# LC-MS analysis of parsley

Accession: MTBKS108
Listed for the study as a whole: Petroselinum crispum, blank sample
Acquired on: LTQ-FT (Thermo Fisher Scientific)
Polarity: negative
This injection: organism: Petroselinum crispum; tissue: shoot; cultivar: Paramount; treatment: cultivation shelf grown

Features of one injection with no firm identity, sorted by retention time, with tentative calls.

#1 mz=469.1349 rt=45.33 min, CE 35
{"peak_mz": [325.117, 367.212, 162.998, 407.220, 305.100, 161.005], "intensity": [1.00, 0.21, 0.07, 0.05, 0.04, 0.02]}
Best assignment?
Composition C21H25O12-; not identified further. This scan alone may not settle the call. Much of the strong signal is not assigned to this ion.

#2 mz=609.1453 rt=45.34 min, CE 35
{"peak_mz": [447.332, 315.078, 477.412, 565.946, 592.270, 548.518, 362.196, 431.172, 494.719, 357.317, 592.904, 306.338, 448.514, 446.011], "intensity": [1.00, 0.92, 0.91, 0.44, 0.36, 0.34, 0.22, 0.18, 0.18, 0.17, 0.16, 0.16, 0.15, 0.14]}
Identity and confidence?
Composition C27H29O16-; not identified further. Much of the strong signal is not assigned to this ion.

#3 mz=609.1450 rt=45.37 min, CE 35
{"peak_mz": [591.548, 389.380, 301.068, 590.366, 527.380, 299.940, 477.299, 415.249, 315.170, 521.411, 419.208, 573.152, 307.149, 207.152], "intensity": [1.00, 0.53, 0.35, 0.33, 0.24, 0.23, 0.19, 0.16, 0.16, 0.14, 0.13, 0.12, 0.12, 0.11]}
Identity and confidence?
Best ion formula, uncertain: C27H29O16-. Much of the strong signal is not assigned to this ion.

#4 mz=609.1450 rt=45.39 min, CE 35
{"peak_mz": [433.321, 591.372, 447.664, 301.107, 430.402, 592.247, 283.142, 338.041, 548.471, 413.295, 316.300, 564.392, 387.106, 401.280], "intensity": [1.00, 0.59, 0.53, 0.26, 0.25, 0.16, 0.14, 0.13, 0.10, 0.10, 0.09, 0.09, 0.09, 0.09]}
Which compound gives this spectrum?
Best ion formula, uncertain: C27H29O16-. This scan alone may not settle the call. Much of the strong signal is not assigned to this ion.

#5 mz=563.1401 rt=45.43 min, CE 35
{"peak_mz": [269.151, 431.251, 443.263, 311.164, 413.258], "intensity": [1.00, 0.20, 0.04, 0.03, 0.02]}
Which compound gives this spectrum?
Composition C26H27O14-; not identified further. This scan alone may not settle the call. Much of the strong signal is not assigned to this ion.

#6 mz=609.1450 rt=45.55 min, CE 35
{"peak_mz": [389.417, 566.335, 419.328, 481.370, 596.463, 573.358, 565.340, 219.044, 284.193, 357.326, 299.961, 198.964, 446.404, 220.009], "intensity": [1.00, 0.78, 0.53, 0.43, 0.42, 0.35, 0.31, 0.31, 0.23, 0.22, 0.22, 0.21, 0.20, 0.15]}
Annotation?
Best ion formula, uncertain: C27H29O16-. Much of the strong signal is not assigned to this ion.

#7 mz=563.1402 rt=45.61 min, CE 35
{"peak_mz": [269.088, 270.091, 431.206, 432.199, 311.107, 443.194, 444.276, 312.150], "intensity": [1.00, 0.48, 0.17, 0.13, 0.04, 0.03, 0.03, 0.02], "ann": ["C9H17O9-", "", "", "", "", "", "", ""]}
Best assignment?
Best ion formula, uncertain: C26H27O14-. Another ion of the same compound would help confirm this. Estimated probability 0.70.

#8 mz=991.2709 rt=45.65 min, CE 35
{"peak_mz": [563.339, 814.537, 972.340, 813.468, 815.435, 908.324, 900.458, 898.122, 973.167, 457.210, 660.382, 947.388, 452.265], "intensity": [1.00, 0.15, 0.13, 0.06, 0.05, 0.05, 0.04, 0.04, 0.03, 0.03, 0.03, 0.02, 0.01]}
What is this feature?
C45H51O25-; most likely C43H48O23 as [M+CH3COO]-. No structure assigned.

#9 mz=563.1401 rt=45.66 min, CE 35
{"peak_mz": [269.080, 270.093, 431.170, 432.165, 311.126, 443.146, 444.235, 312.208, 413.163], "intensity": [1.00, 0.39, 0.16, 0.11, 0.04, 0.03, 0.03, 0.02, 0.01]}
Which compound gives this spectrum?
Best ion formula, uncertain: C26H27O14-. Another ion of the same compound would help confirm this.

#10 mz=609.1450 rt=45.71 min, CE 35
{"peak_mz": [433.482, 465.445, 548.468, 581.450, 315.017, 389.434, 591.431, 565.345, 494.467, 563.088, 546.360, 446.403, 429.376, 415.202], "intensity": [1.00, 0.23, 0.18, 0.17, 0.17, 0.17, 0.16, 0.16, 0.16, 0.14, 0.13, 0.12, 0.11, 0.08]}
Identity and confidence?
Best ion formula, uncertain: C27H29O16-. Much of the strong signal is not assigned to this ion.

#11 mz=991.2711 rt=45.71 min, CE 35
{"peak_mz": [563.220, 814.464, 815.445, 943.411, 431.231, 973.653, 946.646, 864.270], "intensity": [1.00, 0.05, 0.02, 0.01, 0.01, 0.01, 0.01, 0.01], "ann": ["C21H39O17-", "", "", "", "", "", "", ""]}
Which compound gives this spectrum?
Best ion formula, uncertain: C45H51O25-. Estimated probability 0.69.
Candidates for C43H48O23 [M+CH3COO]-, with the chance of each: COc1cc(C=CC(=O)OCC2OC(OC3C(Oc4c(-c5ccc(O)cc5)oc5cc(OC6OC(C)C(O)C(O)C6O)cc(O)c5c4=O)OC(CO)C(O)C3O)C(O)C(O)C2O)ccc1O (in silico) (11%); COc1cc(C=CC(=O)OC2C(C)OC(OC3C(Oc4c(-c5ccc(O)c(O)c5)oc5cc(O)cc(O)c5c4=O)OC(COC4OC(C)C(O)C(O)C4O)C(O)C3O)C(O)C2O)ccc1O (3%); something else (86%)

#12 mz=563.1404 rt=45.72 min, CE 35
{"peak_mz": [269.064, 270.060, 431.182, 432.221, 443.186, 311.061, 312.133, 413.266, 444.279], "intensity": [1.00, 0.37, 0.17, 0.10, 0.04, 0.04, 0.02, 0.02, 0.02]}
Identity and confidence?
Best ion formula, uncertain: C26H27O14-. Another ion of the same compound would help confirm this. Much of the strong signal is not assigned to this ion.

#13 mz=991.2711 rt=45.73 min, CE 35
{"peak_mz": [563.250, 564.202, 815.519, 935.097, 825.956, 521.369, 834.221, 760.201, 667.120, 873.407, 961.738, 811.005, 940.370, 947.504], "intensity": [1.00, 0.30, 0.12, 0.11, 0.07, 0.06, 0.06, 0.05, 0.05, 0.05, 0.05, 0.04, 0.04, 0.04], "ann": ["C29H39O11-", "C31H32O10-•", "", "", "", "", "", "", "C21H31O24-", "", "", "", "", ""]}
What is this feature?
C45H51O25-; most likely C43H48O23 as [M+CH3COO]-. No structure assigned. Estimated probability 0.74.
Candidates, with the chance of each: COc1cc(C=CC(=O)OCC2OC(OC3C(Oc4c(-c5ccc(O)cc5)oc5cc(OC6OC(C)C(O)C(O)C6O)cc(O)c5c4=O)OC(CO)C(O)C3O)C(O)C(O)C2O)ccc1O as [M+CH3COO]- (in silico) (8%); COc1cc(C=CC(=O)OCC2OC(OC3C(Oc4c(-c5ccc(O)cc5)oc5cc(O)cc(O)c5c4=O)OC(COC4OC(C)C(O)C(O)C4O)C(O)C3O)C(O)C(O)C2O)ccc1O as [M+CH3COO]- (6%); COc1cc(C=CC(=O)OC2C(C)OC(OC3C(Oc4c(-c5ccc(O)c(O)c5)oc5cc(O)cc(O)c5c4=O)OC(COC4OC(C)C(O)C(O)C4O)C(O)C3O)C(O)C2O)ccc1O as [M+CH3COO]- (5%); COc1cc(-c2oc3cc(OC4OC(C)C(O)C(O)C4O)cc(O)c3c(=O)c2OC2OC(CO)C(O)C(O)C2OC2OC(COC(=O)C=Cc3cc(OC)c(O)c(OC)c3)C(O)C(O)C2O)ccc1O as [M-H]- (5%); COc1cc(C=CC(=O)OCC2OC(OC3C(Oc4cc(O)c5c(=O)c(OC6OC(CO)C(O)C(O)C6O)c(-c6ccc(O)cc6)oc5c4)OC(C)C(O)C3O)C(O)C(O)C2O)ccc1O as [M+CH3COO]- (5%); something else (71%)

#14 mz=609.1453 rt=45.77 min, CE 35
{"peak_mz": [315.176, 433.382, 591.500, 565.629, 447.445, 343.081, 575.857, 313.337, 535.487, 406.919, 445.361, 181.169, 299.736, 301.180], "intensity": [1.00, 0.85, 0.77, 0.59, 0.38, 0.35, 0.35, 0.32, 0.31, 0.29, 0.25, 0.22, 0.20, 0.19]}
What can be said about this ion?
Best ion formula, uncertain: C27H29O16-. Much of the strong signal is not assigned to this ion.

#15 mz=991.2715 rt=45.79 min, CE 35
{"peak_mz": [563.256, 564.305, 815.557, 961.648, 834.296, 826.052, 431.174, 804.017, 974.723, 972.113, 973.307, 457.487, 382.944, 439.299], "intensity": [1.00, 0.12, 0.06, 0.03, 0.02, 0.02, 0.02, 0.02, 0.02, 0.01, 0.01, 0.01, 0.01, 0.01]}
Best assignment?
C45H51O25-; most likely C43H48O23 as [M+CH3COO]-. No structure assigned.

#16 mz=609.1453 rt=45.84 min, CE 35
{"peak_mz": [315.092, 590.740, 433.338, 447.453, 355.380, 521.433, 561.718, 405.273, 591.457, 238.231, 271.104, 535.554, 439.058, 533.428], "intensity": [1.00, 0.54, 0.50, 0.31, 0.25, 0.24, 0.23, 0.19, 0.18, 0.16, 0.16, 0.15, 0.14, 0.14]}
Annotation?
Composition C27H29O16-; not identified further. Much of the strong signal is not assigned to this ion.

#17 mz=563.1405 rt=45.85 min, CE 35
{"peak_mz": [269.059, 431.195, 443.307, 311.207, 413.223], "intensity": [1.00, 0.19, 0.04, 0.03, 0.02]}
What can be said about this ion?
Composition C26H27O14-; not identified further. Another ion of the same compound would help confirm this.

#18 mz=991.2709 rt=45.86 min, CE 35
{"peak_mz": [563.252, 564.291, 815.495, 961.566, 816.483, 947.228, 974.669, 948.767, 634.947, 905.414, 573.137, 382.992, 810.434, 955.566], "intensity": [1.00, 0.19, 0.10, 0.07, 0.04, 0.04, 0.04, 0.04, 0.03, 0.03, 0.03, 0.03, 0.03, 0.02], "ann": ["C29H39O11-", "C37H40O5-•", "", "", "", "", "", "", "", "", "", "", "", ""]}
Identity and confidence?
Best ion formula, uncertain: C45H51O25-. This scan alone may not settle the call. Estimated probability 0.70.
Candidates, with the chance of each: COc1cc(C=CC(=O)OCC2OC(OC3C(Oc4c(-c5ccc(O)cc5)oc5cc(OC6OC(C)C(O)C(O)C6O)cc(O)c5c4=O)OC(CO)C(O)C3O)C(O)C(O)C2O)ccc1O as [M+CH3COO]- (in silico) (4%); COc1cc(C=CC(=O)OC2C(C)OC(OC3C(Oc4c(-c5ccc(O)c(O)c5)oc5cc(O)cc(O)c5c4=O)OC(COC4OC(C)C(O)C(O)C4O)C(O)C3O)C(O)C2O)ccc1O as [M+CH3COO]- (3%); COc1cc(C=CC(=O)OCC2OC(OC3C(Oc4c(-c5ccc(O)cc5)oc5cc(O)cc(O)c5c4=O)OC(COC4OC(C)C(O)C(O)C4O)C(O)C3O)C(O)C(O)C2O)ccc1O as [M+CH3COO]- (3%); COc1cc(-c2oc3cc(OC4OC(C)C(O)C(O)C4O)cc(O)c3c(=O)c2OC2OC(CO)C(O)C(O)C2OC2OC(COC(=O)C=Cc3cc(OC)c(O)c(OC)c3)C(O)C(O)C2O)ccc1O as [M-H]- (3%); COc1cc(C=CC(=O)OCC2OC(OC3C(Oc4cc(O)c5c(=O)c(OC6OC(CO)C(O)C(O)C6O)c(-c6ccc(O)cc6)oc5c4)OC(C)C(O)C3O)C(O)C(O)C2O)ccc1O as [M+CH3COO]- (3%); something else (84%)

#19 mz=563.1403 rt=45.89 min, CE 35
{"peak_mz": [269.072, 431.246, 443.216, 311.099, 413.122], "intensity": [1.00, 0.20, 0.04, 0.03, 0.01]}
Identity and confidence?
Best ion formula, uncertain: C26H27O14-. Another ion of the same compound would help confirm this. Much of the strong signal is not assigned to this ion.

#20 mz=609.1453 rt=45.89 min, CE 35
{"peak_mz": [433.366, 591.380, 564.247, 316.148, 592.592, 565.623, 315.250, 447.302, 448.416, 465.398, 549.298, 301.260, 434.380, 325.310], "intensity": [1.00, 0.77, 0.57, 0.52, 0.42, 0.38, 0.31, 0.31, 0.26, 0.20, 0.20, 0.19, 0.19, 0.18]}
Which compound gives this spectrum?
Composition C27H29O16-; not identified further. Much of the strong signal is not assigned to this ion.

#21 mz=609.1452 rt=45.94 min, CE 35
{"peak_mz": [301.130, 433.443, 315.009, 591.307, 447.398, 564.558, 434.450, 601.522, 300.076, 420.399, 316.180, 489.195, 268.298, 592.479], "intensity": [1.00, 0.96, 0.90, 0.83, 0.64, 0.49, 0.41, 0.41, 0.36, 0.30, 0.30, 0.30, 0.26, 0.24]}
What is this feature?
Best ion formula, uncertain: C27H29O16-. Much of the strong signal is not assigned to this ion.

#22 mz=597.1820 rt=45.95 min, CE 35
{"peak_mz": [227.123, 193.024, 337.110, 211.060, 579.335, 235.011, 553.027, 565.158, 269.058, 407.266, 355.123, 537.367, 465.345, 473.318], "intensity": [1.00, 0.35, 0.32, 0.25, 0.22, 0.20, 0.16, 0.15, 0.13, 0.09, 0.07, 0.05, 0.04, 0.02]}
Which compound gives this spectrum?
Best ion formula, uncertain: C27H33O15-. This scan alone may not settle the call. Much of the strong signal is not assigned to this ion.

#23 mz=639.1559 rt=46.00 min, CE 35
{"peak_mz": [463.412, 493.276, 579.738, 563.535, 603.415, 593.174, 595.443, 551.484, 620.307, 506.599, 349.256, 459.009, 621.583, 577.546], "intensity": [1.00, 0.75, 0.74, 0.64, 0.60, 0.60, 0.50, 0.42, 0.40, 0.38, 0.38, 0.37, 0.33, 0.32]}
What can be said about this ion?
Best ion formula, uncertain: C28H31O17-. Much of the strong signal is not assigned to this ion.

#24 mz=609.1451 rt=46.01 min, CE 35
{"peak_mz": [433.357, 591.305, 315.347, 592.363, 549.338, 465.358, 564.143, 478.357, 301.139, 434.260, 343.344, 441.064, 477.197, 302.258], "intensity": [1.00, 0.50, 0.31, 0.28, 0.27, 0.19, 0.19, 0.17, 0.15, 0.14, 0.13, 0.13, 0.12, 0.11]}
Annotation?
Best ion formula, uncertain: C27H29O16-. Much of the strong signal is not assigned to this ion.

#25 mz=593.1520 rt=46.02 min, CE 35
{"peak_mz": [299.093, 284.093, 461.182, 285.077, 341.192, 549.383, 447.128, 473.278], "intensity": [1.00, 0.25, 0.15, 0.12, 0.04, 0.03, 0.03, 0.03], "ann": ["C17H15O5-", "", "C24H29O9-", "C16H13O5-", "", "", "", ""]}
Identity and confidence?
Best ion formula, uncertain: C27H29O15-. This scan alone may not settle the call. Estimated probability 0.69.

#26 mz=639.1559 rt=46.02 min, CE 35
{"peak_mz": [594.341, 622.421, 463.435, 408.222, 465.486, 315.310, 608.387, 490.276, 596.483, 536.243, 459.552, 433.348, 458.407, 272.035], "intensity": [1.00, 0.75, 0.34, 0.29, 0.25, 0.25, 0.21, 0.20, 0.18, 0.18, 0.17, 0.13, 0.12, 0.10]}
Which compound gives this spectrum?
Best ion formula, uncertain: C28H31O17-. Much of the strong signal is not assigned to this ion.

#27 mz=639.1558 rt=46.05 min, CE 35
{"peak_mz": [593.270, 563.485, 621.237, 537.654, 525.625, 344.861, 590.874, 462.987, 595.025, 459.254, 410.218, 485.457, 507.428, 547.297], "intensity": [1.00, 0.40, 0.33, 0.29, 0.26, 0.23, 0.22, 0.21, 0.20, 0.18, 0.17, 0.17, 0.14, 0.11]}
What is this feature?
Best ion formula, uncertain: C28H31O17-. Much of the strong signal is not assigned to this ion.

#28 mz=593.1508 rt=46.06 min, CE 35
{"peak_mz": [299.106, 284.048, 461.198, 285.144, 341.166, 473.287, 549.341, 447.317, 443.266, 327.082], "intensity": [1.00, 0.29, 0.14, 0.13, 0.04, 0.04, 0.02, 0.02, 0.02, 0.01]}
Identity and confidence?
Best ion formula, uncertain: C27H29O15-. This scan alone may not settle the call.

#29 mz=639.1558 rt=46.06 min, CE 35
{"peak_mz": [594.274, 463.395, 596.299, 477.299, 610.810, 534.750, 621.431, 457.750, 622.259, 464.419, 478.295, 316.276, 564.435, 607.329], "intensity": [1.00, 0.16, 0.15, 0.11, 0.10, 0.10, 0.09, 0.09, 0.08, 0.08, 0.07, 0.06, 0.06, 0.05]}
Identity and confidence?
Best ion formula, uncertain: C28H31O17-. Much of the strong signal is not assigned to this ion.
